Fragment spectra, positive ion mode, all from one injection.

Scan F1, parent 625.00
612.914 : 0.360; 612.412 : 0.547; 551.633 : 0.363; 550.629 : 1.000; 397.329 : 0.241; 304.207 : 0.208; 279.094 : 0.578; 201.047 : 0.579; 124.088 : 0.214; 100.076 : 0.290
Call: Likely siloxane background ion. This scan alone may not settle the call. Confidence 0.93. RT = 12.5 min

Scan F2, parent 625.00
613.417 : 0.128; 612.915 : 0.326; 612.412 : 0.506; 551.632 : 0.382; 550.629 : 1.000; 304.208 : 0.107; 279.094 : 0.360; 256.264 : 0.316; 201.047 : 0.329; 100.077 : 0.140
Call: Likely siloxane background ion. This scan alone may not settle the call. Confidence 0.93. RT = 12.5 min

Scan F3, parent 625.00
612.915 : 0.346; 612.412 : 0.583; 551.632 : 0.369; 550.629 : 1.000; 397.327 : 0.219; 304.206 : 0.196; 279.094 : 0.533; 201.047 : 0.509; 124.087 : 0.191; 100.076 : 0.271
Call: Likely siloxane background ion. This scan alone may not settle the call. Confidence 0.93. RT = 12.5 min

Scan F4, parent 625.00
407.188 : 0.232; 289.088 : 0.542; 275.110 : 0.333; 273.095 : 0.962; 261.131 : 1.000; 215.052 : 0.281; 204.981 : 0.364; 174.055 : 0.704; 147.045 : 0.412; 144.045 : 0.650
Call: Likely inorganic or metal-containing ion. This scan alone may not settle the call. Confidence 0.78. RT = 2.8 min

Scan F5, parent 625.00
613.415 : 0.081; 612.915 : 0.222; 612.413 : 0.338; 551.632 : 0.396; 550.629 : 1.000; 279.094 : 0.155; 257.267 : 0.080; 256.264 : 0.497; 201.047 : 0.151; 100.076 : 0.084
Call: Likely siloxane background ion. This scan alone may not settle the call. Confidence 0.93. RT = 12.4 min

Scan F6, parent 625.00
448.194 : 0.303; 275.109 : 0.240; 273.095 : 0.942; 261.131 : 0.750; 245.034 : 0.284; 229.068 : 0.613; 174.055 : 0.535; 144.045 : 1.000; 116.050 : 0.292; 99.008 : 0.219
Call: Likely inorganic or metal-containing ion. This scan alone may not settle the call. Confidence 0.78. RT = 2.7 min

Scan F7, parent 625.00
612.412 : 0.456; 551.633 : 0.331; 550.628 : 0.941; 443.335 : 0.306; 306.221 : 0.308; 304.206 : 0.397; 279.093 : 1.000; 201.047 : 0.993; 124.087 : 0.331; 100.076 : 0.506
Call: Likely siloxane background ion. This scan alone may not settle the call. Confidence 0.93. RT = 12.5 min

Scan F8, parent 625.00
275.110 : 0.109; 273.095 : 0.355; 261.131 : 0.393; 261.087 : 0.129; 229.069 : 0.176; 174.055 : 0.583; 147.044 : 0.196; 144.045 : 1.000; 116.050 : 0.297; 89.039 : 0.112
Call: Likely inorganic or metal-containing ion. This scan alone may not settle the call. Confidence 0.78. RT = 2.8 min

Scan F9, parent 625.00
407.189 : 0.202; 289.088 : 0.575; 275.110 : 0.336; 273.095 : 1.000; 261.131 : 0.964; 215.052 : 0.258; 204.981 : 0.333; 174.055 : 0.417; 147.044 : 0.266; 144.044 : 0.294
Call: Likely inorganic or metal-containing ion. This scan alone may not settle the call. Confidence 0.78. RT = 2.8 min

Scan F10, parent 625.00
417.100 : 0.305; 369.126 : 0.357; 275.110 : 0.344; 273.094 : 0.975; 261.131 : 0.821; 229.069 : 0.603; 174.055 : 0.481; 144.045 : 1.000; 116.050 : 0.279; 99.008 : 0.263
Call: Likely inorganic or metal-containing ion. This scan alone may not settle the call. Confidence 0.78. RT = 2.7 min

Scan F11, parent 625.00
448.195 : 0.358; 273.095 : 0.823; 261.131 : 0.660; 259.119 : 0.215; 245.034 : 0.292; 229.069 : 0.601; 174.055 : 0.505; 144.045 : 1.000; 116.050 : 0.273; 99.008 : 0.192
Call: Likely inorganic or metal-containing ion. This scan alone may not settle the call. Confidence 0.78. RT = 2.7 min

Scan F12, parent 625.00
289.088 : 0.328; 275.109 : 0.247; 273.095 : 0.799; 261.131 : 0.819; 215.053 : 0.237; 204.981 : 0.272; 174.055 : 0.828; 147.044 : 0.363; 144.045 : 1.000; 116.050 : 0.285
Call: Likely inorganic or metal-containing ion. This scan alone may not settle the call. Confidence 0.78. RT = 2.8 min

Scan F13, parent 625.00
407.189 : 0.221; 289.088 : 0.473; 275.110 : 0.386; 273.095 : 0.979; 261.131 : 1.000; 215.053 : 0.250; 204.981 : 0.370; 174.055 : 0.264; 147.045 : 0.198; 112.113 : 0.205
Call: Likely inorganic or metal-containing ion. This scan alone may not settle the call. Confidence 0.78. RT = 2.8 min

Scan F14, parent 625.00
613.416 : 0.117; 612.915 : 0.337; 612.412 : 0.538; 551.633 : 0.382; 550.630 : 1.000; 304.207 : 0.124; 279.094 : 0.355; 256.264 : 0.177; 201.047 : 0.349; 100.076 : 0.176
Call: Likely siloxane background ion. This scan alone may not settle the call. Confidence 0.93. RT = 12.5 min

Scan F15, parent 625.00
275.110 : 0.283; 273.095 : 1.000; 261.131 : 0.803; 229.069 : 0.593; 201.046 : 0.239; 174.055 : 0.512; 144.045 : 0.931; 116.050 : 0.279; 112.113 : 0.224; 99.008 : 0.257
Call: Likely inorganic or metal-containing ion. This scan alone may not settle the call. Confidence 0.78. RT = 2.7 min

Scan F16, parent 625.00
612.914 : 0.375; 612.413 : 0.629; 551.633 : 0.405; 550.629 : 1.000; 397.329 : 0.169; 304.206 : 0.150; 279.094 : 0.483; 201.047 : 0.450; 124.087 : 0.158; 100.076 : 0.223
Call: Likely siloxane background ion. This scan alone may not settle the call. Confidence 0.93. RT = 12.5 min

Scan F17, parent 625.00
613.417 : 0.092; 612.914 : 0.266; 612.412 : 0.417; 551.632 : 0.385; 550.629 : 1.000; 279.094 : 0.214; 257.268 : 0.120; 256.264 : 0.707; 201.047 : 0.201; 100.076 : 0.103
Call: Likely siloxane background ion. This scan alone may not settle the call. Confidence 0.93. RT = 12.5 min

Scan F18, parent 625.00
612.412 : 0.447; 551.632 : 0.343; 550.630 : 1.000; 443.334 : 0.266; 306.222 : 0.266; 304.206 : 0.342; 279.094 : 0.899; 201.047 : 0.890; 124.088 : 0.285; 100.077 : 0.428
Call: Likely siloxane background ion. This scan alone may not settle the call. Confidence 0.93. RT = 12.5 min

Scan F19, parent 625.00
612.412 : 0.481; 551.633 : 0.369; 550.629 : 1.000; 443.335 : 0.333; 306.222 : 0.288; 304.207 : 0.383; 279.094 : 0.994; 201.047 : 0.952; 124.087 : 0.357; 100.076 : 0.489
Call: Likely siloxane background ion. This scan alone may not settle the call. Confidence 0.93. RT = 12.5 min

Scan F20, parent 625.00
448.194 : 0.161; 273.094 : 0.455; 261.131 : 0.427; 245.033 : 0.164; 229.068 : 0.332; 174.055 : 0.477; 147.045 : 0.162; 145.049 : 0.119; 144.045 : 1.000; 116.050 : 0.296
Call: Likely inorganic or metal-containing ion. This scan alone may not settle the call. Confidence 0.78. RT = 2.8 min

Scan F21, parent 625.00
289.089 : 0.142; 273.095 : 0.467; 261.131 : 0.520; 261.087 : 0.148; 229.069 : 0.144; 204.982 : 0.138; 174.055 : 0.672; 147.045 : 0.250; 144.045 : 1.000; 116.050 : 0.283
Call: Likely inorganic or metal-containing ion. This scan alone may not settle the call. Confidence 0.78. RT = 2.8 min

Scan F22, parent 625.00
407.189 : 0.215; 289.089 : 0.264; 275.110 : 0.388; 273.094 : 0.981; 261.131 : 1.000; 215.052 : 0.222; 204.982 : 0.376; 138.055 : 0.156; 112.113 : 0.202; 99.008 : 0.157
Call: Likely inorganic or metal-containing ion. This scan alone may not settle the call. Confidence 0.78. RT = 2.8 min

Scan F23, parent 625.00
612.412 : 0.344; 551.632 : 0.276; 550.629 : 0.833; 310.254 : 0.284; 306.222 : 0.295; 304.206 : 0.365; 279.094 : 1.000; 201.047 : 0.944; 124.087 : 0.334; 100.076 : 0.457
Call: Likely siloxane background ion. This scan alone may not settle the call. Confidence 0.93. RT = 12.5 min

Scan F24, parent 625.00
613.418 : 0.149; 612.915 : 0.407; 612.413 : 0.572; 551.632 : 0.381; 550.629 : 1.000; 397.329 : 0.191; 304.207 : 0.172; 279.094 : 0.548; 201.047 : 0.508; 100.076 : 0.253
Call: Likely siloxane background ion. This scan alone may not settle the call. Confidence 0.93. RT = 12.5 min

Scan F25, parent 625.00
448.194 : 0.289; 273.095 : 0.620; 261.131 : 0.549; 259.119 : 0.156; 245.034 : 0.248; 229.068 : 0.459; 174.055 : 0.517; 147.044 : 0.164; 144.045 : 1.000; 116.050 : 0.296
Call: Likely inorganic or metal-containing ion. This scan alone may not settle the call. Confidence 0.78. RT = 2.7 min

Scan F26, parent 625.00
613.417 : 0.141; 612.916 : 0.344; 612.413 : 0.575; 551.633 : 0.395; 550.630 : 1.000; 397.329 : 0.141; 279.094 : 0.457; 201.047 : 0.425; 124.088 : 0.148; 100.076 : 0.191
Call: Likely siloxane background ion. This scan alone may not settle the call. Confidence 0.93. RT = 12.5 min

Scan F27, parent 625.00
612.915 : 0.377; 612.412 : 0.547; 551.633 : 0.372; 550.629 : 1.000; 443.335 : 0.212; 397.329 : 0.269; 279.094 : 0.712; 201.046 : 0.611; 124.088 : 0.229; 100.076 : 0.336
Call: Likely siloxane background ion. This scan alone may not settle the call. Confidence 0.93. RT = 12.5 min

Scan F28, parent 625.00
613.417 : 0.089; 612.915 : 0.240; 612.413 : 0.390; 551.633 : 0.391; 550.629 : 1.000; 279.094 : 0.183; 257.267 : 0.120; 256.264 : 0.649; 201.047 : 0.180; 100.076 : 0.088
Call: Likely siloxane background ion. This scan alone may not settle the call. Confidence 0.93. RT = 12.4 min

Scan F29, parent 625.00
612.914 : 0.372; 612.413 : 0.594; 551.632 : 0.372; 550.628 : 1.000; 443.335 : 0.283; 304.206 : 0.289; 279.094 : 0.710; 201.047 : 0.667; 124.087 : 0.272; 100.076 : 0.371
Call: Likely siloxane background ion. This scan alone may not settle the call. Confidence 0.93. RT = 12.5 min

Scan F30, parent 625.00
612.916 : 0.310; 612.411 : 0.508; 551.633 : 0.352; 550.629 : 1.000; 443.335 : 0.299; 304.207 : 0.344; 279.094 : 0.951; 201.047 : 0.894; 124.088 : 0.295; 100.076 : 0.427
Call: Likely siloxane background ion. This scan alone may not settle the call. Confidence 0.93. RT = 12.5 min

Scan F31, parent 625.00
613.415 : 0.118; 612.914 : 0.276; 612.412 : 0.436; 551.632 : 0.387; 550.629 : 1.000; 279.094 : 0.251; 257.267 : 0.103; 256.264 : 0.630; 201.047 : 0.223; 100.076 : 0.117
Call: Likely siloxane background ion. This scan alone may not settle the call. Confidence 0.93. RT = 12.5 min

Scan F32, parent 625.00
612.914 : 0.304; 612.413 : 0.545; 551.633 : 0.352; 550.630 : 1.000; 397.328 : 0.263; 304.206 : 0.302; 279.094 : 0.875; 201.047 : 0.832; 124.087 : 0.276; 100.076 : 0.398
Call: Likely siloxane background ion. This scan alone may not settle the call. Confidence 0.93. RT = 12.5 min

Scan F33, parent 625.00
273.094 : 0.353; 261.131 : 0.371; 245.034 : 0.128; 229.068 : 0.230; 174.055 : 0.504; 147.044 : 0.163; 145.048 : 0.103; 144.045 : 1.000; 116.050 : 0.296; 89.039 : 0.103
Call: Likely inorganic or metal-containing ion. This scan alone may not settle the call. Confidence 0.78. RT = 2.8 min

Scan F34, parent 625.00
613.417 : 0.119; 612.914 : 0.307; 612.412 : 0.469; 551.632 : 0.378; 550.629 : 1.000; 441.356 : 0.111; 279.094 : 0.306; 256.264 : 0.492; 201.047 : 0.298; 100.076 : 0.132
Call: Likely siloxane background ion. This scan alone may not settle the call. Confidence 0.93. RT = 12.5 min

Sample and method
Source given for the study: cover crops
Setting: hydroponic
Method: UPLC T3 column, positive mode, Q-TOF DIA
Material: root exudate
Data set: CoverCrop RootExudates LCMS/MS DIA
Repository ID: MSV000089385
